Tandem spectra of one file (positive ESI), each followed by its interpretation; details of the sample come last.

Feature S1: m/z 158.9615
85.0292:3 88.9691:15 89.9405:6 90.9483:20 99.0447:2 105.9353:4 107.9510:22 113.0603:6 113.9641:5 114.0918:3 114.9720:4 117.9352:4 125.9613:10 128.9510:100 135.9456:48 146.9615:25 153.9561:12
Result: Reads as inorganic or metal-containing ion. Eluted at 2.4 min.

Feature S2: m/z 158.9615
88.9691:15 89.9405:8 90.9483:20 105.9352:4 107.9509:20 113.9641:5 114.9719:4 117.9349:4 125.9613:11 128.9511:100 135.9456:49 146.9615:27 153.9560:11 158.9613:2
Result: Reads as inorganic or metal-containing ion. Eluted at 2.5 min.

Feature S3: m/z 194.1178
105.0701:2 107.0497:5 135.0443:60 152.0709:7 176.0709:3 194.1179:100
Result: [M]+ of C11H16NO2; a weak lead is (4-carboxyphenyl)methyl-trimethylazanium, C[N+](C)(C)Cc1ccc(C(=O)O)cc1 or something close to it. Eluted at 2.5 min.
Structure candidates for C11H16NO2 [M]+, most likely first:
- (4-carboxyphenyl)methyl-trimethylazanium, C[N+](C)(C)Cc1ccc(C(=O)O)cc1 33%
- (3-carboxyphenyl)methyl-trimethylazanium, C[N+](C)(C)Cc1cccc(C(=O)O)c1 6%
- other 61%

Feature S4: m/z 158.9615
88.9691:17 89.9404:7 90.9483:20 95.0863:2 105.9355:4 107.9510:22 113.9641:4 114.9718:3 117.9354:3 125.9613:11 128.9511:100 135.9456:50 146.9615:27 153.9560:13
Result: Reads as inorganic or metal-containing ion. Eluted at 2.6 min.

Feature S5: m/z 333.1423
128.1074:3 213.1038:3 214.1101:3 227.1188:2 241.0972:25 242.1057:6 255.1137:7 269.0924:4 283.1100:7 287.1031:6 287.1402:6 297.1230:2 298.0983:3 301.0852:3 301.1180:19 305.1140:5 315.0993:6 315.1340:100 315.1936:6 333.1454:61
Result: Ion C17H21N2O5+, likely [M+H]+ of C17H20N2O5; structure open. Eluted at 2.7 min.

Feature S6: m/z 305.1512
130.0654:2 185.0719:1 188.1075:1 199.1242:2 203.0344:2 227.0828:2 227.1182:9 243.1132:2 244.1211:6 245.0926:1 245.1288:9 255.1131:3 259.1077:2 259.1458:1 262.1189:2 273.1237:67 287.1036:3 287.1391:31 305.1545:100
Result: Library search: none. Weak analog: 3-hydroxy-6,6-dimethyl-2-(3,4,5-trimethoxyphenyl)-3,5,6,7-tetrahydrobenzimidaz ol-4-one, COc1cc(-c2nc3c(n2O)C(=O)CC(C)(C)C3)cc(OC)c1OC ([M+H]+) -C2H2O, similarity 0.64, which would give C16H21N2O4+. Ranked ion formulas (unconfirmed): C16H21N2O4+, score 0.74. The first would be C16H20N2O4 as [M+H]+. Eluted at 2.7 min.

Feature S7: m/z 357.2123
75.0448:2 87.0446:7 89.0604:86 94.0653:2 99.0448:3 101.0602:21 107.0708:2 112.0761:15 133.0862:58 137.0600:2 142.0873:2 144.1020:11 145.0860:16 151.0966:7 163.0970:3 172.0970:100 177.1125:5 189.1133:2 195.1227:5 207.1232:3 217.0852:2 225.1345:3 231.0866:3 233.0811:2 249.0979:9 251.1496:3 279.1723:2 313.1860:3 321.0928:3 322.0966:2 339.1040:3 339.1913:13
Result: Ion C15H33O9+, likely [M+H]+ of C15H32O9; structure open. Eluted at 2.7 min.
Structure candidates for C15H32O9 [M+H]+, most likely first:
- 1,3-bis[2-[2-(2-hydroxyethoxy)ethoxy]ethoxy]propan-2-ol, OCCOCCOCCOCC(O)COCCOCCOCCO 18%
- OCCOCCOCC(COCCOCCO)OCCOCCO 3%
- other 79%

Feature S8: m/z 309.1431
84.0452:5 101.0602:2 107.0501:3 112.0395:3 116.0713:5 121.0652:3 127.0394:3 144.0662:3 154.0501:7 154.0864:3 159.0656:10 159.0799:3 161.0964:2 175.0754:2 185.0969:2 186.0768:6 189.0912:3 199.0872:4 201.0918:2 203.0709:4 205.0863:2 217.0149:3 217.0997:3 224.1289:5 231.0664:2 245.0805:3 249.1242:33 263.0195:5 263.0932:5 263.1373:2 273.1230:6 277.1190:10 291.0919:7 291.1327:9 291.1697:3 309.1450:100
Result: Ion formula probably C15H21N2O5+. A better scan would help confirm this. Eluted at 2.8 min.

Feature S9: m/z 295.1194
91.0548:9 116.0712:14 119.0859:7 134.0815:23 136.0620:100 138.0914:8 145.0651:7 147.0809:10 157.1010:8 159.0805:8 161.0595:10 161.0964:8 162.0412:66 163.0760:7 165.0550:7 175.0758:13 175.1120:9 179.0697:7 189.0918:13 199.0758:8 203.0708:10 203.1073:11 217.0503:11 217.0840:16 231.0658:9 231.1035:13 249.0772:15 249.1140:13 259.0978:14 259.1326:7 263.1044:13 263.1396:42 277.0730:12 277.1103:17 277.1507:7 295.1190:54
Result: Ion formula probably C15H19O6+. A better scan would help confirm this. Eluted at 2.8 min.

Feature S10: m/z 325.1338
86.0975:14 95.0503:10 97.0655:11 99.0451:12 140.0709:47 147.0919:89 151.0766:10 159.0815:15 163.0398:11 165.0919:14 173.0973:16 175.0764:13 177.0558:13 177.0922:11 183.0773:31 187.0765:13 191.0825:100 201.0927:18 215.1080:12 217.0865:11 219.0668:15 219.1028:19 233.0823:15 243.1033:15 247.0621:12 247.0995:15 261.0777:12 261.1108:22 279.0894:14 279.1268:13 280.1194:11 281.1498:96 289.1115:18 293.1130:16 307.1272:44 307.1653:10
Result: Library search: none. Formula: undetermined. Fragments with one fitting formula: 147.0919 C9H11N2+, 99.0451 C5H7O2+, 97.0655 C6H9O+, 95.0503 C6H7O+, 86.0975 C5H12N+. Eluted at 2.9 min.

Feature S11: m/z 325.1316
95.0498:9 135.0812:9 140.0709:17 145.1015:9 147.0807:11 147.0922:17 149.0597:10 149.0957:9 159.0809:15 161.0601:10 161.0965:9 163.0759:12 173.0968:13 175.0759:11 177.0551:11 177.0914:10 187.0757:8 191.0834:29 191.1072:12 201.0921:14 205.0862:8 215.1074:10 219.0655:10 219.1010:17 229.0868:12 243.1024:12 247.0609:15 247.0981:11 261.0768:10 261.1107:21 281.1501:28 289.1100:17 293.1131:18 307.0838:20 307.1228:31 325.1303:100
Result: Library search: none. Ranked ion formulas (unconfirmed): C15H22N2O4P+, score 0.68. The first would be C15H21N2O4P as [M+H]+. Precursor loses H2O to 307.1228. Fragments with one fitting formula: 147.0922 C9H11N2+, 145.1015 C11H13+, 135.0812 C9H11O+, 95.0498 C6H7O+. Eluted at 2.9 min.

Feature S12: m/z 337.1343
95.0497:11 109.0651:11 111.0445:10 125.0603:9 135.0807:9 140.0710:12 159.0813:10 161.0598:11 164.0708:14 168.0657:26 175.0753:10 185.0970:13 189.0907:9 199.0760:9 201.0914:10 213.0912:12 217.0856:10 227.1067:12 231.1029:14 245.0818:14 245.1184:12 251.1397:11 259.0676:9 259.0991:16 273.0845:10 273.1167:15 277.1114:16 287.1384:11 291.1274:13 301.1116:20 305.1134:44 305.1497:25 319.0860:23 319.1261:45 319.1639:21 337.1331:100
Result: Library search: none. Formula: undetermined. Precursor loses H2O to 319.1261. Fragments with one fitting formula: 95.0497 C6H7O+. Eluted at 2.9 min.

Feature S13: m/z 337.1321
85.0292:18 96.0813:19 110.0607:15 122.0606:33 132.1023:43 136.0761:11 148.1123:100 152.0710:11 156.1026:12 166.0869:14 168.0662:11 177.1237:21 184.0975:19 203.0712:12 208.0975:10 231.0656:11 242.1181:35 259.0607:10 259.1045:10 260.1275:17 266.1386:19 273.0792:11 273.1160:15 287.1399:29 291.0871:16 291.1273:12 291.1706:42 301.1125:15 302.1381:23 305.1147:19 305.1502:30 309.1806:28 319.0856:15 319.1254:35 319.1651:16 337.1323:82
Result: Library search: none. Formula: undetermined. Precursor loses 2 H2O to 301.1125, CH2O2 to 291.1273, CH2O2 + H2O to 273.1160. Fragments with one fitting formula: 148.1123 C10H14N+, 110.0607 C6H8NO+, 96.0813 C6H10N+, 85.0292 C4H5O2+. Eluted at 3.0 min.

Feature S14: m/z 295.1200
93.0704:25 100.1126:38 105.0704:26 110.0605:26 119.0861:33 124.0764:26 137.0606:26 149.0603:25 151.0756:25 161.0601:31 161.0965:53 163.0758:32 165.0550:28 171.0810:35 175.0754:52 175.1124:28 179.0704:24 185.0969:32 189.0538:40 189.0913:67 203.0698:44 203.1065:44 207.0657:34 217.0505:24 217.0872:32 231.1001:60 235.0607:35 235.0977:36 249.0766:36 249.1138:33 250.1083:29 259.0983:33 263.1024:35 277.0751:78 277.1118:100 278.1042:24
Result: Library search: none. Formula: undetermined. Fragments with one fitting formula: 124.0764 C7H10NO+, 119.0861 C9H11+, 105.0704 C8H9+, 100.1126 C6H14N+, 93.0704 C7H9+. Eluted at 3.0 min.

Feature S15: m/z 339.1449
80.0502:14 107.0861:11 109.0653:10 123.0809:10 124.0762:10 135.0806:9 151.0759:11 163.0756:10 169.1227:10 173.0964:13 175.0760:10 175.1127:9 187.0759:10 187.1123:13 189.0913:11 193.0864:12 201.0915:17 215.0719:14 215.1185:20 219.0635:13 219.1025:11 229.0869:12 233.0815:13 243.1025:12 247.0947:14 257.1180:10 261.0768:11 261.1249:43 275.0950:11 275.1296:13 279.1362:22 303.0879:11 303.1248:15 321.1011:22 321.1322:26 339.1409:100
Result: Reads as calcium adduct ion (CaC12H26N3O4Na+). Eluted at 3.1 min.

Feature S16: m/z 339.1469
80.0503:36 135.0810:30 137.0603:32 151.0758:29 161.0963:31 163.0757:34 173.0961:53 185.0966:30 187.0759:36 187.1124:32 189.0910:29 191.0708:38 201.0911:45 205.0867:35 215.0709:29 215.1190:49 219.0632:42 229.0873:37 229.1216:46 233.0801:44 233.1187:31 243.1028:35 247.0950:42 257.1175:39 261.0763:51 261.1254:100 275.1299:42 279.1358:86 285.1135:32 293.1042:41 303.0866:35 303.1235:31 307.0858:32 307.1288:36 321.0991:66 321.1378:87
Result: Reads as calcium adduct ion (CaC12H26N3O4Na+). Eluted at 3.1 min.

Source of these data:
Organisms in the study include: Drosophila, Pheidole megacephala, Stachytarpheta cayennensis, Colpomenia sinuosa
Mass spectrometer: Q Exactive
Latitude and longitude as deposited: 21.63 N, 158.04 W
Method: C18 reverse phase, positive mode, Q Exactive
Material: seawater dissolved organic matter
Extract: methanol (100%)
Study: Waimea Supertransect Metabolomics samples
